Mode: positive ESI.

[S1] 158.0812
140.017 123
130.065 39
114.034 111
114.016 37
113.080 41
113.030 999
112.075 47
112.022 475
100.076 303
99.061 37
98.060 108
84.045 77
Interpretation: Neutral losses: C2H4O2 to 98.060. Small ions: 84.045 C4H6NO+. Retention time: 0.7 min.

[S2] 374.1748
295.221 88
294.217 580 C16H28N3O2+ (loss of SO3)
278.193 63
277.190 429 C16H25N2O2+ (loss of H3NO3S)
260.200 24
223.144 139
207.121 126
206.117 999
199.179 47 C11H23N2O+
178.085 22
173.127 22
165.056 39
149.061 54
147.112 84 C6H15N2O2+
130.086 51 C6H12NO2+
129.103 42 C6H13N2O+
116.071 33
107.049 74 C7H7O+
102.055 24
86.097 81 C5H12N+
84.080 33
72.082 88 C4H10N+
Interpretation: C16H28N3O5S+; most likely C16H27N3O5S as [M+H]+. No structure assigned. Confidence 0.89. Retention time: 0.8 min.
Structure candidates for C16H27N3O5S [M+H]+, most likely first: NCCCCNCCCNC(=O)CCc1ccc(OS(=O)(=O)O)cc1 (in silico): 8% | NCCCCNCCCNC(=O)CCc1cccc(OS(=O)(=O)O)c1 (in silico): 8% | none of these: 84%

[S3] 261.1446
198.131 158
197.130 235 C10H17N2O2+ (loss of CH2O2 + H2O)
169.090 86
165.055 448 C9H9O3+ (loss of C2H12N2O2)
156.080 109
147.113 102 C6H15N2O2+
143.119 108 C7H15N2O+
137.059 201 C8H9O2+
136.079 108
132.101 530 C6H14NO2+
130.087 147 C6H12NO2+
130.050 250 C5H8NO3+
129.103 218 C6H13N2O+
129.068 106 C10H9+
123.080 93 C8H11O+
120.080 290 C8H10N+
110.070 191
109.067 99
102.054 339 C4H8NO2+
86.096 965 C5H12N+
84.083 247
84.045 999 C4H6NO+
Interpretation: Best ion formula, uncertain: C11H21N2O5+. Class: Carboxylic acids and derivatives. Confidence 0.61. Retention time: 0.9 min.
Structure candidates for C11H20N2O5 [M+H]+, most likely first: Glu-Leu, CC(C)CC(NC(=O)C(N)CCC(=O)O)C(=O)O: 15% | gamma-Glu-Ile, CCC(C)C(NC(=O)CCC(N)C(=O)O)C(=O)O: 8% | 2-[[(4S)-4-amino-4-carboxybutanoyl]amino]hexanoic acid, CCCCC(NC(=O)CCC(N)C(=O)O)C(=O)O: 6% | glutamylisoleucine, CCC(C)C(NC(=O)C(N)CCC(=O)O)C(=O)O: 3% | none of these: 68%

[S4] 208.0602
206.043 30
163.120 20
163.057 67
162.055 999 C9H8NO2+ (loss of CH2O2)
160.039 28
149.108 66
148.041 115
146.058 65 C9H8NO+ (loss of CH2O3)
145.047 63
144.044 753 C9H6NO+ (loss of CH2O2 + H2O)
134.060 116 C8H8NO+ (loss of C2H2O3)
132.046 19
128.049 57 C9H6N+ (loss of CH4O4)
123.077 19
120.044 21
116.050 99 C8H6N+ (loss of C2H4O4)
110.073 31
107.048 61 C7H7O+
91.055 26
89.039 18
84.082 42
77.039 21
Interpretation: C10H10NO4+; most likely C10H9NO4 as [M+H]+. No structure assigned. This scan alone may not settle the call. Confidence 0.93. Retention time: 1.0 min.
Structure candidates for C10H9NO4 [M+H]+, most likely first: 2-(7-hydroxy-2-oxo-1,3-dihydroindol-3-yl)acetic acid, O=C(O)CC1C(=O)Nc2c(O)cccc21: 12% | 2-(6-hydroxy-2-oxo-1,3-dihydroindol-3-yl)acetic acid, O=C(O)CC1C(=O)Nc2cc(O)ccc21: 4% | 2-(5-hydroxy-2-oxo-1,3-dihydroindol-3-yl)acetic acid, O=C(O)CC1C(=O)Nc2ccc(O)cc21 (in silico): 3% | none of these: 81%

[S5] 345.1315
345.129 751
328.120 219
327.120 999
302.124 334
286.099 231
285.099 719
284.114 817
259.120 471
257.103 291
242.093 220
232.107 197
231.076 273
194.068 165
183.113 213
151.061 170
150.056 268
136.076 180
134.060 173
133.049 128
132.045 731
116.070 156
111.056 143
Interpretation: Tentative formulas, best first: C12H21N6O4S+ 0.17. Neutral losses: H2O to 327.120, HNCO to 302.124. Small ions: 116.070 C5H10NO2+, 111.056 C5H7N2O+. Retention time: 1.5 min.

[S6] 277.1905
277.192 125 C16H25N2O2+ precursor
207.122 145
206.117 999 C12H16NO2+ (loss of C4H9N)
188.071 85
182.061 88
170.057 67
168.080 109
162.054 79 C9H8NO2+
159.092 89 C10H11N2+
158.092 72
156.078 100
146.059 83 C9H8NO+
144.079 58 C10H10N+
136.071 107
130.086 130 C6H12NO2+
130.063 77 C9H8N+
128.088 59
123.080 141 C8H11O+
107.049 410 C7H7O+
86.097 149 C5H12N+
84.046 61 C4H6NO+
70.066 83 C4H8N+
Interpretation: C16H25N2O2+; most likely C16H24N2O2 as [M+H]+. No structure assigned. This scan alone may not settle the call. Confidence 0.82. Retention time: 1.7 min.
Structure candidates for C16H24N2O2 [M+H]+, most likely first: O=C(CCc1ccc(O)cc1)NCCCN1CCCC1 (in silico): 17% | none of these: 83%

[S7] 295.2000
207.121 146
206.118 999 C12H16NO2+ (loss of C4H11NO)
186.123 52
166.090 58
165.096 79
164.094 259
157.102 66 C12H13+
149.060 103 C9H9O2+
141.099 53
139.077 53
136.062 503
133.098 62
130.087 59 C6H12NO2+
129.101 77 C6H13N2O+
120.081 110 C8H10N+
110.072 128
108.049 57
107.088 62
107.049 728 C7H7O+
86.097 204 C5H12N+
84.081 141 C5H10N+
72.080 53 C4H10N+
Interpretation: Best ion formula, uncertain: C16H27N2O3+. Confidence 0.54. Retention time: 1.8 min.

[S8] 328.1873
328.186 381 C15H26N3O5+ precursor
326.172 74
284.192 44
283.183 121
282.180 999 C14H24N3O3+ (loss of CH2O2)
267.168 37
255.167 55 C13H23N2O3+ (loss of C2H3NO2)
254.161 92
226.012 35
217.114 29
213.120 28
191.068 31
156.074 81
134.063 48
111.077 33
110.071 612 C5H8N3+
109.101 28
105.033 31
95.061 89 C5H7N2+
93.047 37
83.061 36
70.067 30
Interpretation: Best ion formula, uncertain: C15H26N3O5+. Confidence 0.51. Retention time: 1.9 min.

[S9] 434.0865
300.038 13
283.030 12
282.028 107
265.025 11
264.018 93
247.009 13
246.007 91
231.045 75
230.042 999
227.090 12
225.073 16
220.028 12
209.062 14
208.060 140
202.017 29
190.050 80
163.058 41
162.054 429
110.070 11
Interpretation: Tentative formulas, best first: C20H20NO8S+ 0.20. Retention time: 2.3 min.

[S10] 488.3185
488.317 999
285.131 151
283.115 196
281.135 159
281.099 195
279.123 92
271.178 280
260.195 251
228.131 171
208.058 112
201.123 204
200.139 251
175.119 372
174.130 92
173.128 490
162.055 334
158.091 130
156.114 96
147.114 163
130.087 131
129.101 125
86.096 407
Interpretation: Small ions: 130.087 C6H12NO2+, 86.096 C5H12N+. Often a marker: 86.096 (leucine or isoleucine immonium); isomers are possible. Retention time: 2.3 min.

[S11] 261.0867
253.092 38
214.061 111
188.071 278 C11H10NO2+ (loss of C2H3NO2)
174.055 53 C10H8NO2+ (loss of C3H5NO2)
173.071 53 C10H9N2O+ (loss of C3H4O3)
171.063 135
170.059 999 C11H8NO+ (loss of C2H5NO3)
162.055 81 C9H8NO2+ (loss of C4H5NO2)
147.112 77
145.076 63 C9H9N2+
143.067 59
142.065 268 C10H8N+
136.074 41 C8H10NO+
131.089 37
130.085 98
123.080 42
120.081 321 C8H10N+
115.053 39
110.071 80
103.053 62 C8H7+
86.098 42
84.081 68
Interpretation: Best ion formula, uncertain: C13H13N2O4+. Confidence 0.59. Retention time: 2.4 min.
Structure candidates for C13H12N2O4 [M+H]+, most likely first: O=CC(=O)NC(Cc1c[nH]c2ccccc12)C(=O)O (in silico): 17% | none of these: 83%

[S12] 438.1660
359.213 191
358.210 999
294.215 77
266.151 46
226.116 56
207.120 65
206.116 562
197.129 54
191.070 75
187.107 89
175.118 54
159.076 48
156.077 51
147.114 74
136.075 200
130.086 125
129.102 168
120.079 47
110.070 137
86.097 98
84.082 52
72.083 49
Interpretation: Tentative formulas, best first: C20H28N3O6S+ 0.10. Neutral losses: SO3 to 358.210. Small ions: 86.097 C5H12N+, 84.082 C5H10N+. Retention time: 2.5 min.

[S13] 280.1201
262.143 281
216.105 215 C10H18NO2S+ (loss of CH2O2 + H2O)
175.117 341
170.099 151 C9H16NS+
159.090 379
146.060 129 C9H8NO+
132.080 157 C9H10N+
132.011 132 C4H6NO2S+
130.088 116
130.062 145
129.101 113
127.084 108
127.057 147 C7H11S+
120.080 228 C8H10N+
120.011 999 C3H6NO2S+
110.070 212
95.086 311 C7H11+
86.096 136 C5H12N+
84.081 139 C5H10N+
74.006 179 C2H4NS+
72.082 101 C4H10N+
70.065 155 C4H8N+
Interpretation: C11H22NO5S+; most likely C11H21NO5S as [M+H]+. No structure assigned. This scan alone may not settle the call. Confidence 0.91. Retention time: 2.8 min.
Structure candidates for C11H21NO5S [M+H]+, most likely first: CCCCCC(O)C(SCC(N)C(=O)O)C(=O)O (in silico): 18% | none of these: 82%

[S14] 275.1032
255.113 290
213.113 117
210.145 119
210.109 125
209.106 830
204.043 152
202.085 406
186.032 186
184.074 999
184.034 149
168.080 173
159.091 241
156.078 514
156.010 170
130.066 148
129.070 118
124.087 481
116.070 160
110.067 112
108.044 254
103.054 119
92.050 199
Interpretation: Small ions: 116.070 C5H10NO2+. Retention time: 2.9 min.

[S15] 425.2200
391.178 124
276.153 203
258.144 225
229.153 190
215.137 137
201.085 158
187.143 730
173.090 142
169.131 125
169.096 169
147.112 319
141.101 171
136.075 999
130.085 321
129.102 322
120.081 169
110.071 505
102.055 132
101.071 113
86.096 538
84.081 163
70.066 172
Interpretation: Small ions: 102.055 C4H8NO2+, 101.071 C4H9N2O+, 86.096 C5H12N+, 84.081 C5H10N+, 70.066 C4H8N+. Often a marker: 86.096 (leucine or isoleucine immonium), 84.081 (lysine or pipecolate immonium), 70.066 (proline immonium); isomers are possible. Retention time: 3.0 min.

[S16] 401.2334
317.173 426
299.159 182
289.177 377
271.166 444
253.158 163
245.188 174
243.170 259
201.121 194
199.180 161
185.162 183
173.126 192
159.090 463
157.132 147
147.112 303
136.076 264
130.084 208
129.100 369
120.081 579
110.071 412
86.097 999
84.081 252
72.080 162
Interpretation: Small ions: 86.097 C5H12N+, 84.081 C5H10N+, 72.080 C4H10N+. Often a marker: 86.097 (leucine or isoleucine immonium), 84.081 (lysine or pipecolate immonium); isomers are possible. Retention time: 3.1 min.

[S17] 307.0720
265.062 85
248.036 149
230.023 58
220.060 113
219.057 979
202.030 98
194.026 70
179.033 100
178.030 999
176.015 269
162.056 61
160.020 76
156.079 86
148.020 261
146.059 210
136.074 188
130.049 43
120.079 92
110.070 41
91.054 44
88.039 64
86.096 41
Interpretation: Tentative formulas, best first: C14H15N2O4S+ 0.46. Neutral losses: C5H7NO3 to 178.030. Small ions: 88.039 C3H6NO2+. Retention time: 3.4 min.

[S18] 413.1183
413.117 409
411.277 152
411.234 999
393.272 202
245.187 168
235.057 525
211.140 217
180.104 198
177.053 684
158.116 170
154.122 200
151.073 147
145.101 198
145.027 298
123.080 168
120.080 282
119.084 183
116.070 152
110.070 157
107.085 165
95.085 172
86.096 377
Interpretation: Small ions: 116.070 C5H10NO2+, 107.085 C8H11+, 86.096 C5H12N+. Often a marker: 86.096 (leucine or isoleucine immonium); isomers are possible. Retention time: 4.0 min.

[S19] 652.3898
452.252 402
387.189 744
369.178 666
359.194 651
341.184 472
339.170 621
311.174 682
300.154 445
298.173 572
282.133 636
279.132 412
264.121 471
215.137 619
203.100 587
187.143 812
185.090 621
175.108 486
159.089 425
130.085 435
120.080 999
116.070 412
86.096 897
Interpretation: Small ions: 116.070 C5H10NO2+, 86.096 C5H12N+. Often a marker: 86.096 (leucine or isoleucine immonium); isomers are possible. Retention time: 4.1 min.

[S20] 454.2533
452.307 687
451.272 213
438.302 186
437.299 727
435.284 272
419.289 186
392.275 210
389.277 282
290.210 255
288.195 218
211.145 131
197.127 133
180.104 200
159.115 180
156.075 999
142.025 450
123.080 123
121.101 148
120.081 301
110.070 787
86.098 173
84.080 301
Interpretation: Small ions: 121.101 C9H13+, 84.080 C5H10N+. Often a marker: 84.080 (lysine or pipecolate immonium); isomers are possible. Retention time: 4.2 min.

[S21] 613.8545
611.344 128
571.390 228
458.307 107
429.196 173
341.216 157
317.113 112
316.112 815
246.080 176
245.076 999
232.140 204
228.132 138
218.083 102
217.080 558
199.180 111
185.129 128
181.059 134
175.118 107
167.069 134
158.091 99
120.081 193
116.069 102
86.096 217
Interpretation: Small ions: 116.069 C5H10NO2+, 86.096 C5H12N+. Often a marker: 86.096 (leucine or isoleucine immonium); isomers are possible. Retention time: 4.5 min.

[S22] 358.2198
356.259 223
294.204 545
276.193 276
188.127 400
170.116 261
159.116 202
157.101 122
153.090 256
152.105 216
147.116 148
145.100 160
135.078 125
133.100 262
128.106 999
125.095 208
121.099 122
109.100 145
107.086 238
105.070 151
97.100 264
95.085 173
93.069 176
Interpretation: Tentative formulas, best first: C18H32NO6+ 0.81. If right, neutral C18H31NO6, [M+H]+. Assuming C18H32NO6+: fragment formulas: 294.204 C17H28NO3+, 276.193 C17H26NO2+, 188.127 C9H18NO3+, 170.116 C9H16NO2+, 159.116 C12H15+, 157.101 C12H13+, 153.090 C9H13O2+, 152.105 C9H14NO+, 147.116 C11H15+, 145.100 C11H13+, 135.078 C9H11O+, 133.100 C10H13+, 128.106 C7H14NO+, 125.095 C8H13O+, 121.099 C9H13+, 109.100 C8H13+, 107.086 C8H11+, 105.070 C8H9+, 97.100 C7H13+, 95.085 C7H11+, 93.069 C7H9+. Neutral losses: CH2O2 + H2O to 294.204. Retention time: 4.8 min.

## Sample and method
Source: Mus musculus
MS platform: maXis
Preparation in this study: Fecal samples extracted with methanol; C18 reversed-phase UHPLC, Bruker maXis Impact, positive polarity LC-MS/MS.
Material: feces
Extract: methanol
Method: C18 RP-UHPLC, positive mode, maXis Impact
Dataset: SEED Mouse Fecal
Tags: mouse, fecal, SEED
MassIVE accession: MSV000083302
